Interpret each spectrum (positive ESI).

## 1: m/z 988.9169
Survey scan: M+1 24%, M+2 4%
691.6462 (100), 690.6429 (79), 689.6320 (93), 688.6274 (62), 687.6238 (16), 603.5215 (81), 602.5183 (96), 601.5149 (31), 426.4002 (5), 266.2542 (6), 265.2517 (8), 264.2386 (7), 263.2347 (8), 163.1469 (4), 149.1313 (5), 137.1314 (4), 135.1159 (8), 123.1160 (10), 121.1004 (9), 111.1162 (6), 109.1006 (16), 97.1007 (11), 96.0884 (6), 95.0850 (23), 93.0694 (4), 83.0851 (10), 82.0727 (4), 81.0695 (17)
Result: Best ion formula, uncertain: C63H120NO6+. The selected precursor is its M+2 isotope peak. Retention 16.1 min. Energy setting: 27.

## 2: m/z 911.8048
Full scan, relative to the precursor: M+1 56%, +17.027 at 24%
911.7972 (100, C57H108NaO6+ (precursor)), 695.0349 (1), 655.5590 (4, C41H76NaO4+), 638.6044 (3), 637.5979 (5), 636.5970 (2), 633.5771 (3), 629.5444 (5), 627.5275 (8, C39H72NaO4+), 607.5610 (4), 605.5472 (4), 599.4965 (5, C37H68NaO4+), 577.5159 (4), 553.5063 (3), 552.5017 (2), 526.4786 (1), 471.1743 (1), 460.8333 (1), 406.7126 (1), 292.1560 (1), 265.2504 (1), 222.1574 (1), 214.9823 (1), 176.8515 (1), 155.1983 (1), 146.0785 (1), 97.1005 (1, C7H13+), 95.0848 (1, C7H11+)
Result: Best ion formula, uncertain: C57H108NaO6+. Retention 16.1 min. Energy setting: 27.

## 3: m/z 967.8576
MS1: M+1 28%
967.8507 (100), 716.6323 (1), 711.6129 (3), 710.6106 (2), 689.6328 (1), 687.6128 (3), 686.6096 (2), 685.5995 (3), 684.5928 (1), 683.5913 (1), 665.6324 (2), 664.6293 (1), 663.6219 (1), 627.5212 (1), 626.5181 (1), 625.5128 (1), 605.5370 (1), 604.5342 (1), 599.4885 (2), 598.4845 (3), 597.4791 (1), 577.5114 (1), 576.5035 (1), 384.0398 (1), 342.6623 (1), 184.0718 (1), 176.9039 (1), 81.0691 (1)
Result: Best ion formula, uncertain: C61H114NaO6+. The selected precursor is its M+2 isotope peak. Retention 16.1 min. Energy setting: 27.

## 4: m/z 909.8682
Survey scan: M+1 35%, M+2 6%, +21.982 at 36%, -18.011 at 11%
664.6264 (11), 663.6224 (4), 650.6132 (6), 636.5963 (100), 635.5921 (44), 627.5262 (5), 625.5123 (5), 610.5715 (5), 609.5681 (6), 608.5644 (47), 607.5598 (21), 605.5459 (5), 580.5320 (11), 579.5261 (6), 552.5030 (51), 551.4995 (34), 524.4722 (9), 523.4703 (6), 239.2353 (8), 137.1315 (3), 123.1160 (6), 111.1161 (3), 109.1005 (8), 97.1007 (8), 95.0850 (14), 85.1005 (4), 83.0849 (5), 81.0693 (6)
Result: Composition C57H114NO6+; not identified further. The selected precursor is its M+1 isotope peak. Retention 16.2 min. Energy setting: 27.

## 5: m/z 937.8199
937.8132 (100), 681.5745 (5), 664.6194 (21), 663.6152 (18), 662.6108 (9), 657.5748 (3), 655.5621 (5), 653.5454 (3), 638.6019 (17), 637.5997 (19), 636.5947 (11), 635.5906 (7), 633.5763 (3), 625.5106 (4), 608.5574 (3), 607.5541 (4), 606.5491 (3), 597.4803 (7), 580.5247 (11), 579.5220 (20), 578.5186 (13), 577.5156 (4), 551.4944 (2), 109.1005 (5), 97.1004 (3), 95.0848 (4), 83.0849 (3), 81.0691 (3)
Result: Best ion formula, uncertain: C59H110NaO6+. The spectrum may be mixed. Retention 16.2 min. Energy setting: 27.

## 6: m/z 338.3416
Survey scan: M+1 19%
338.3392 (82, C22H44NO+ (precursor)), 321.3134 (31, C22H41O+ (NH3 lost)), 303.3019 (42, C22H39+ (H2O + NH3 lost)), 177.1623 (14, C13H21+ (C9H23NO lost)), 167.0690 (14), 163.1470 (23, C12H19+ (C10H25NO lost)), 149.1315 (34, C11H17+ (C11H27NO lost)), 149.0586 (40), 135.1160 (65, C10H15+), 128.1064 (25, C7H14NO+), 125.1316 (16, C9H17+), 125.0950 (23, C8H13O+), 123.1159 (23, C9H15+), 121.1003 (40, C9H13+), 114.0907 (34, C6H12NO+), 111.1163 (46, C8H15+), 111.0801 (28, C7H11O+), 109.1006 (51, C8H13+), 107.0849 (27, C8H11+), 107.0485 (25), 100.0751 (28, C5H10NO+), 97.1007 (100, C7H13+), 97.0642 (28, C6H9O+), 95.0850 (57, C7H11+), 93.0693 (17, C7H9+), 85.1005 (19, C6H13+), 83.0851 (69, C6H11+), 81.0695 (38, C6H9+)
Result: Likely formula C22H43NO ([M+H]+, ion C22H44NO+). Retention 16.2 min. Energy setting: 27.

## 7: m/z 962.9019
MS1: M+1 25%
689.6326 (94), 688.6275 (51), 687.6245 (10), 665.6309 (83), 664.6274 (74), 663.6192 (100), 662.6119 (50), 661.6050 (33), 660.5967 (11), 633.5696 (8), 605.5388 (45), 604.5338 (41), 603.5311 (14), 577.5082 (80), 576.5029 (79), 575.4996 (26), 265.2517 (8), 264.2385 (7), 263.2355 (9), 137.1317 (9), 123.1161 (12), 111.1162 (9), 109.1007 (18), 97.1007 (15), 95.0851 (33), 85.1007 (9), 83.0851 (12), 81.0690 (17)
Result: Best ion formula, uncertain: C61H118NO6+. The selected precursor is its M+2 isotope peak. Retention 16.2 min. Energy setting: 27.

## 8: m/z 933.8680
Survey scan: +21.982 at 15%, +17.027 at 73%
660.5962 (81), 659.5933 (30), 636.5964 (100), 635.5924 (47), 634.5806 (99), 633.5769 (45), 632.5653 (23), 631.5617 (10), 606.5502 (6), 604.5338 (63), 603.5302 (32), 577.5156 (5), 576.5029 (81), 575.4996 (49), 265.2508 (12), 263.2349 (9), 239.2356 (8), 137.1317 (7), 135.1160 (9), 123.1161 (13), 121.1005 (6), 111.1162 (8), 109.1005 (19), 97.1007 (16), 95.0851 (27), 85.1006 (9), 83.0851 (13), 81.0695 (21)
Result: Composition C59H114NO6+; not identified further. The selected precursor is its M+1 isotope peak. Retention 16.2 min. Energy setting: 27.

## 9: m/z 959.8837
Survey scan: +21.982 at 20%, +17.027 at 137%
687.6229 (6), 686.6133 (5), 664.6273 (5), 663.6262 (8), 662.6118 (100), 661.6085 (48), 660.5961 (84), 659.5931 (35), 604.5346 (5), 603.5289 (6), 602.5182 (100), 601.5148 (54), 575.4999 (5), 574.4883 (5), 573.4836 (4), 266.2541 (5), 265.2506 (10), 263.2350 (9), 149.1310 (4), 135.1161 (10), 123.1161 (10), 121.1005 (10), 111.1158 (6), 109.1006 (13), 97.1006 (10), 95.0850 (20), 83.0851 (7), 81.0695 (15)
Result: Composition C61H116NO6+; not identified further. The selected precursor is its M+1 isotope peak. Retention 16.2 min. Energy setting: 27.

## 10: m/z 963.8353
963.8286 (83, C61H112NaO6+ (precursor)), 690.6410 (63), 689.6343 (35, C43H86NaO4+), 688.6252 (11), 666.6346 (28), 665.6307 (35), 664.6260 (100), 663.6208 (47), 662.6116 (42), 661.6074 (22), 634.5821 (9), 623.4989 (8, C39H68NaO4+), 606.5475 (33), 605.5416 (27, C37H74NaO4+), 604.5368 (9), 578.5164 (59), 577.5101 (48, C35H70NaO4+), 576.5031 (15), 265.2522 (8, C18H33O+), 123.1162 (9, C9H15+), 121.1004 (7, C9H13+), 111.1164 (8, C8H15+), 109.1006 (17, C8H13+), 97.1007 (16, C7H13+), 95.0850 (24, C7H11+), 85.1007 (7, C6H13+), 83.0851 (10, C6H11+), 81.0694 (11, C6H9+)
Result: Best ion formula, uncertain: C61H112NaO6+. The spectrum may be mixed. Retention 16.2 min. Energy setting: 27.

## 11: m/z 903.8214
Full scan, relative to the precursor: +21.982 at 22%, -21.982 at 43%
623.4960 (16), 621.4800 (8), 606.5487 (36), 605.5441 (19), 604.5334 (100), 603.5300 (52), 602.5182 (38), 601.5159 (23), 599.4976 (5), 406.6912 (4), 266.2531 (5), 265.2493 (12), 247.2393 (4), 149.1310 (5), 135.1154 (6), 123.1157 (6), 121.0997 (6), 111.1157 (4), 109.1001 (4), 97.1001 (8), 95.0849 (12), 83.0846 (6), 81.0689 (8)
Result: Composition C57H108NO6+; not identified further. The selected precursor is its M+1 isotope peak. Retention 16.2 min. Energy setting: 27.

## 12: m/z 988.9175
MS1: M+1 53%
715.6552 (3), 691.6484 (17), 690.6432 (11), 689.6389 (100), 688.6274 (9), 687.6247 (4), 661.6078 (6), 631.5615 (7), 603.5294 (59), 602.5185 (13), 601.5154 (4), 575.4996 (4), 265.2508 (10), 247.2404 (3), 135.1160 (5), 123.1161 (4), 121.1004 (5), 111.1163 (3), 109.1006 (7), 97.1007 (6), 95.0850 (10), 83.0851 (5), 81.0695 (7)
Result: Best ion formula, uncertain: C63H120NO6+. Retention 16.2 min. Energy setting: 27.

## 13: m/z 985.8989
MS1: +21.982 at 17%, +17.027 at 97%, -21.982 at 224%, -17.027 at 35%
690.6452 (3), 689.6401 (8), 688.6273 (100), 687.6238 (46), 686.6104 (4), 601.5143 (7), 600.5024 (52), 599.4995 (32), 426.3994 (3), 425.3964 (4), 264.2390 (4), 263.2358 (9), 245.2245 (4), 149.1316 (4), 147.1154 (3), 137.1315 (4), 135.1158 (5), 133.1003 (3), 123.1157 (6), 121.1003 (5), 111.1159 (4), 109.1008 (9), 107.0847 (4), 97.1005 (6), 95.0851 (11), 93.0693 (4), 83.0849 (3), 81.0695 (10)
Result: Best ion formula, uncertain: C63H118NO6+. Retention 16.2 min. Energy setting: 27.

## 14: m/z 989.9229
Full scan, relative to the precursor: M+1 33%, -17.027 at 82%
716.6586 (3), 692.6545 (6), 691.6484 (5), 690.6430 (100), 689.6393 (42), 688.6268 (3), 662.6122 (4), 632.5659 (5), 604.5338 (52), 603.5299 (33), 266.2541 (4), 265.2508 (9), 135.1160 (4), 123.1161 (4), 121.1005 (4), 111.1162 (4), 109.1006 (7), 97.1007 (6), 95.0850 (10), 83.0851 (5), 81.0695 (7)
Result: Best ion formula, uncertain: C63H122NO6+. Retention 16.2 min. Energy setting: 27.

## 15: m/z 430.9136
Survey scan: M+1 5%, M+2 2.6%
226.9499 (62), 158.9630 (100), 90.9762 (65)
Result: Reads as inorganic or metal-containing ion. Retention 16.2 min. Energy setting: 27.

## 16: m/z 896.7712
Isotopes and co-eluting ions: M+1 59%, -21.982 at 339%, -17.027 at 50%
601.5138 (4), 599.4991 (100, C39H67O4+), 420.8809 (4), 352.8948 (6), 337.2709 (6, C21H37O3+), 263.2350 (8, C18H31O+), 245.2242 (5, C18H29+), 226.9500 (8), 216.9208 (4), 184.0723 (11, C9H12O4+•), 123.1161 (6, C9H15+), 121.1003 (3), 109.1006 (5, C8H13+), 95.0851 (11, C7H11+), 81.0695 (10, C6H9+)
Result: Best ion formula, uncertain: C57H102NO6+. Retention 16.2 min. Energy setting: 27.

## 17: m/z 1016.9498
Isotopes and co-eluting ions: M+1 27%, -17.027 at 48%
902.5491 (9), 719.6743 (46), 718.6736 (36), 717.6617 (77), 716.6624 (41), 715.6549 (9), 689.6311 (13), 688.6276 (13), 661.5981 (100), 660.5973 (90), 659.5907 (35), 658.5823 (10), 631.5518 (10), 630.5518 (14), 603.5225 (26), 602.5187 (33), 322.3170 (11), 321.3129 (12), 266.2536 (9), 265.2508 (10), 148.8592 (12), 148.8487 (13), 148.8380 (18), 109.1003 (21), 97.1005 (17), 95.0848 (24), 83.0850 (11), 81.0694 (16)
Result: Composition C65H124NO6+; not identified further. Likely class: Glycerolipids. The selected precursor is its M+2 isotope peak. Retention 16.2 min. Energy setting: 27.

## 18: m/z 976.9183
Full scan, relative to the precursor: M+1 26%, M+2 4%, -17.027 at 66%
703.6463 (28, C45H85NO4+•), 702.6437 (16, C46H86O4+•), 689.6311 (6), 679.6458 (47), 678.6434 (40), 677.6318 (100), 676.6280 (71), 675.6187 (29), 674.6128 (8), 605.5373 (45, C38H71NO4+•), 604.5339 (59), 603.5297 (18), 591.5219 (10, C37H69NO4+•), 590.5190 (8), 577.5074 (26, C36H67NO4+•), 576.5026 (31), 575.4992 (11), 266.2544 (7), 265.2502 (8, C18H33O+), 135.1156 (5, C10H15+), 123.1162 (9, C9H15+), 121.1001 (7, C9H13+), 111.1160 (6, C8H15+), 109.1006 (18, C8H13+), 97.1007 (13, C7H13+), 95.0850 (24, C7H11+), 83.0849 (7, C6H11+), 81.0695 (17, C6H9+)
Result: Composition C62H122NO6+; not identified further. Likely class: Glycerolipids. This scan alone may not settle the call. Retention 16.2 min. Energy setting: 27.

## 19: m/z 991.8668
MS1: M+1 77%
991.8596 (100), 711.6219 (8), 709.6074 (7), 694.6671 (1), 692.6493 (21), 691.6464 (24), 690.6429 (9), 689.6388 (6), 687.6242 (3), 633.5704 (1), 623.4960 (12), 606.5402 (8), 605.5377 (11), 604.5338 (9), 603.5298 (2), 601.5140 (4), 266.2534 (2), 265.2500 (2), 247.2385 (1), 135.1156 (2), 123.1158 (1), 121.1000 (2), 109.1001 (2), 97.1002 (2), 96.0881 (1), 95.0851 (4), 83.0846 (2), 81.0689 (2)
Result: Best ion formula, uncertain: C63H116NaO6+. Retention 16.2 min. Energy setting: 27.

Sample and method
Sample origin: Helicoverpa armigera
MS platform: Thermo Fusion Tribrid Orbitrap
Study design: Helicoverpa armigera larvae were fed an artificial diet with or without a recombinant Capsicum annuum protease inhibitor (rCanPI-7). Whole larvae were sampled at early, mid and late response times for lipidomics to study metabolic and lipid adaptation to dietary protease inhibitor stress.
Medium: artificial diet
Method: positive mode
Treatment: artificial diet (control)
Material: whole larvae
Time: mid response (12-24 h)
Title: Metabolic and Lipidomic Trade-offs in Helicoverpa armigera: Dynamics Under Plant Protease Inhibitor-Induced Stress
